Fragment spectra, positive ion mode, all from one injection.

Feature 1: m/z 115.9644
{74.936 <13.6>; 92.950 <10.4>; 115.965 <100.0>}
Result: Reads as inorganic or metal-containing ion. This scan alone may not settle the call. Eluted at 742 s.

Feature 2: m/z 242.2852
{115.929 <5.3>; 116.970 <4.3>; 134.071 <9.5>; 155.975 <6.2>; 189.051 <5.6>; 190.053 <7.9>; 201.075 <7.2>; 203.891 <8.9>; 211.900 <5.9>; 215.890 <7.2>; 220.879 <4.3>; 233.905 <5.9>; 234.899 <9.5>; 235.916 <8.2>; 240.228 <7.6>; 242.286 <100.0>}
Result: Tentative composition C16H36N+. This scan alone may not settle the call. Eluted at 745 s.

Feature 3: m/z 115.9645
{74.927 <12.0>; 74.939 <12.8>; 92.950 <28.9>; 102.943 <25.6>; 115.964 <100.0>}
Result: Reads as inorganic or metal-containing ion. Eluted at 747 s.

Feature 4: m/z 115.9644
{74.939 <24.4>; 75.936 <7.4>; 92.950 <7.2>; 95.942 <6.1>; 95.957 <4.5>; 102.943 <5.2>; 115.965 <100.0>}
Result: Reads as inorganic or metal-containing ion. Eluted at 748 s.

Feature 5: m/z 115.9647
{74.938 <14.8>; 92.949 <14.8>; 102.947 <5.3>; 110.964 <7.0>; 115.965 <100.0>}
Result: Reads as inorganic or metal-containing ion. Eluted at 749 s.

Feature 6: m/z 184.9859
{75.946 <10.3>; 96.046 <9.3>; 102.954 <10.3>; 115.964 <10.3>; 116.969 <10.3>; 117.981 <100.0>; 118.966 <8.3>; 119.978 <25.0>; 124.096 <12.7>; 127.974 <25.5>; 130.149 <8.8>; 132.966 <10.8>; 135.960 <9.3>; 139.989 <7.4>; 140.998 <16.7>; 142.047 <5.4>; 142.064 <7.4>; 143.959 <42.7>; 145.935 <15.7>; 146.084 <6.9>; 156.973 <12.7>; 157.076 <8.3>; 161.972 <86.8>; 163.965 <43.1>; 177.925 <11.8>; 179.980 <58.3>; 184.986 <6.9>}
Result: Reads as inorganic or metal-containing ion. Eluted at 750 s.

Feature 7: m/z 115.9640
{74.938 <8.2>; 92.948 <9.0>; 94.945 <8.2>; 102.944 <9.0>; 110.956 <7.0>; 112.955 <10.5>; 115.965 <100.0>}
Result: Reads as inorganic or metal-containing ion. Eluted at 751 s.

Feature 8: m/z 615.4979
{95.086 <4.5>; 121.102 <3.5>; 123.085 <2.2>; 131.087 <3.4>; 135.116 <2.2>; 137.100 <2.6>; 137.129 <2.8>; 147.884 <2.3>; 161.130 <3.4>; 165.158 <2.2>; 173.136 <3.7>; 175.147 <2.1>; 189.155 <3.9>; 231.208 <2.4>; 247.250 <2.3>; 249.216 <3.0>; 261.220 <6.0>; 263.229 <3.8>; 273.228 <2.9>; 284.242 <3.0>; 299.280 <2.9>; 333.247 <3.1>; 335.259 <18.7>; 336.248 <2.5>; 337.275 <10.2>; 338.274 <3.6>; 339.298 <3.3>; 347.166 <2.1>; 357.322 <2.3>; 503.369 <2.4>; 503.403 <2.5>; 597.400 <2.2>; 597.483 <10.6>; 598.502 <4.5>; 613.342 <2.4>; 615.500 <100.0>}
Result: Tentative composition C39H67O5+. Eluted at 752 s.

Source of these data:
Species: Citrus sinensis
MS platform: maXis 4G
Preparation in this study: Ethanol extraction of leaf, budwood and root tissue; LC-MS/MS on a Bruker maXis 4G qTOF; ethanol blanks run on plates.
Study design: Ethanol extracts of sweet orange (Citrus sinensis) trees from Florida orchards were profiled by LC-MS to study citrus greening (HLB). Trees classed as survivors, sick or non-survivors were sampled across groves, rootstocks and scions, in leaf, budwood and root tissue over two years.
Health: Sick
Extract: ethanol
Material: Budwood
Disease rating: 4
Strain: Ruby Red scion
Genotype: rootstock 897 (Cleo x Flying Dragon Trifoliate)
Setting: orchard grove
Study: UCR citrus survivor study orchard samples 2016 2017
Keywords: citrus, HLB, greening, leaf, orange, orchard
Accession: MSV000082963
